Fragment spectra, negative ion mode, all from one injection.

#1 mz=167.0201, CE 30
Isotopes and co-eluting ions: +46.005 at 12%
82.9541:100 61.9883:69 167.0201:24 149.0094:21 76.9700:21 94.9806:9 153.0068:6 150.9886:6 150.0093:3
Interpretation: Likely magnesium adduct ion: MgC3H10NO3Cl-. (p = 0.72). It comes off at 8.3 min.

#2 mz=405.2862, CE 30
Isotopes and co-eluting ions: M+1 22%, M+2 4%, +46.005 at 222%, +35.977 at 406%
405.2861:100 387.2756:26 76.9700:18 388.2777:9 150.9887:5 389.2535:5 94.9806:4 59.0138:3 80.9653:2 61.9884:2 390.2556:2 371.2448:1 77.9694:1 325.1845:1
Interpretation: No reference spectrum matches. No confident formula. Neutral losses: H2O to 387.2756. Small ions: 59.0138 C2H3O2-. It comes off at 8.4 min.

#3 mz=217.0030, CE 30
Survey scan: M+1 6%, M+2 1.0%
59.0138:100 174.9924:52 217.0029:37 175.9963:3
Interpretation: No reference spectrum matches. No confident formula. Neutral losses: C2H2O to 174.9924. Small ions: 59.0138 C2H3O2-. It comes off at 8.4 min.

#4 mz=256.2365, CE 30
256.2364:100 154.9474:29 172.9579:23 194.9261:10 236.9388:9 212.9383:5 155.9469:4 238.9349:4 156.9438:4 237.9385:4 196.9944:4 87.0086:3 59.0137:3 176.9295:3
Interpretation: Ion formula C16H31O2-; adduct and structure open. What was isolated is the M+1 isotope of that ion. It comes off at 8.3 min.

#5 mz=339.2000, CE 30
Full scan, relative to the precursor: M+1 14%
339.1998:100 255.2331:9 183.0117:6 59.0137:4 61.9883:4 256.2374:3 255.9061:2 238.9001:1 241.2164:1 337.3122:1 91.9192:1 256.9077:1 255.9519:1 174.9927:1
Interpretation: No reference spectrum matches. Formula candidates: C19H31O3S- (38% of fragment height). Small ions: 59.0137 C2H3O2-. It comes off at 8.4 min.

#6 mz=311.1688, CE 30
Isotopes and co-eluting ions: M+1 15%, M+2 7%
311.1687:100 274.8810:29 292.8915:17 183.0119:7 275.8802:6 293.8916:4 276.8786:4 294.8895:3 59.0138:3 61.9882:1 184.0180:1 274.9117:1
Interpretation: Likely formula C17H28O3S ([M-H]-, ion C17H27O3S-). It comes off at 8.4 min.

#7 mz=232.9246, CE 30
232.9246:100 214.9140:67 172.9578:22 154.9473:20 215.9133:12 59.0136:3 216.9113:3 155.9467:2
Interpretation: Reads as inorganic or metal-containing ion. (p = 0.80). It comes off at 8.4 min.

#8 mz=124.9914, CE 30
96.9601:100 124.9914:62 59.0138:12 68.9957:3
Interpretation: Likely Ethyl sulfate, CCOS(=O)(=O)O (C2H6O4S, [M-H]-). Likely class: Organic sulfuric acids and derivatives. (p = 0.88). It comes off at 8.3 min.
Annotated peaks: 59.0138 C2H3O2- loss of H2O2S; 96.9601 HO4S- hydrogen sulfate; 124.9914 precursor
Possible structures for C2H6O4S [M-H]- (probability): Ethyl sulfate, CCOS(=O)(=O)O 0.88; none of these 0.12

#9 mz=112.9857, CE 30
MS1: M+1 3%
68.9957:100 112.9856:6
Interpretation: [M-H]- of C2HF3O2; best candidate, uncertain: Trifluoroacetic acid, O=C(O)C(F)(F)F. Likely class: Carboxylic acids and derivatives. (p = 0.69). It comes off at 8.3 min.
Annotated peaks: 68.9957 CF3- loss of CO2; 112.9856 precursor
Possible structures for C2HF3O2 [M-H]- (probability): Trifluoroacetic acid, O=C(O)C(F)(F)F 0.69; none of these 0.31

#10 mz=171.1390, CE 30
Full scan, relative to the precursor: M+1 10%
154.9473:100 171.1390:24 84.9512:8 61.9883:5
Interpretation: Likely formula C10H20O2 ([M-H]-, ion C10H19O2-). Some main peaks are unassigned, so the spectrum may be mixed. It comes off at 8.4 min.

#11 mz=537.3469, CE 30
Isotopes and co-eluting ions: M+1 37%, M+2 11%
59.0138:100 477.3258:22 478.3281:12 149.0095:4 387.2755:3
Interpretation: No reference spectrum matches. No confident formula. Neutral losses: C2H4O2 to 477.3258. Small ions: 59.0138 C2H3O2-. It comes off at 8.4 min.

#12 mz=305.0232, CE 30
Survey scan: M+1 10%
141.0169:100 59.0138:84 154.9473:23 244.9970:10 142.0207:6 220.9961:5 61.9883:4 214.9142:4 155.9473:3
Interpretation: Likely salt cluster ion: C8H12O8Na3-. (p = 0.97). It comes off at 8.4 min.

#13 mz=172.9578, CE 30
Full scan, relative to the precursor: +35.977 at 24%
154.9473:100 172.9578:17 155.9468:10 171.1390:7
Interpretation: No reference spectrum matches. Formula candidates: C5H2ClN2OS- (50% of fragment height). The first would be C5H3ClN2OS as [M-H]-. Neutral losses: H2O to 154.9473. It comes off at 8.3 min.

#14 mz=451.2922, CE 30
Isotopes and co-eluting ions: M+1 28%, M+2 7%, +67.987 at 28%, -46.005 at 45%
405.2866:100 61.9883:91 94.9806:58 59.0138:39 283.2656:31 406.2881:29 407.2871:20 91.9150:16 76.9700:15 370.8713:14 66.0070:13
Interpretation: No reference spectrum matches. No confident formula. Neutral losses: CH2O2 to 405.2866. Small ions: 59.0138 C2H3O2-. It comes off at 8.4 min.

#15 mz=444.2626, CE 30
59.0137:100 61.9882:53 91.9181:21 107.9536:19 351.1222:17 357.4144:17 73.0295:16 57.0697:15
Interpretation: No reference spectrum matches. No confident formula. Small ions: 73.0295 C3H5O2-, 59.0137 C2H3O2-. It comes off at 8.3 min.

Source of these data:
Source: Homo sapiens
MS platform: Thermo Q Exactive Orbitrap
Study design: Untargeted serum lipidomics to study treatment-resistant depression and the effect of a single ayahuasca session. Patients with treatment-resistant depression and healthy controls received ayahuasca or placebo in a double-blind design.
Sample: material: blood serum; treatment: placebo; clinical group: healthy control; sample source: Blood serum; chromatography: Reversed phase; ACQUITY UPLC BEH C18 (50 x 2.1 mm, 1.7 µm)
Data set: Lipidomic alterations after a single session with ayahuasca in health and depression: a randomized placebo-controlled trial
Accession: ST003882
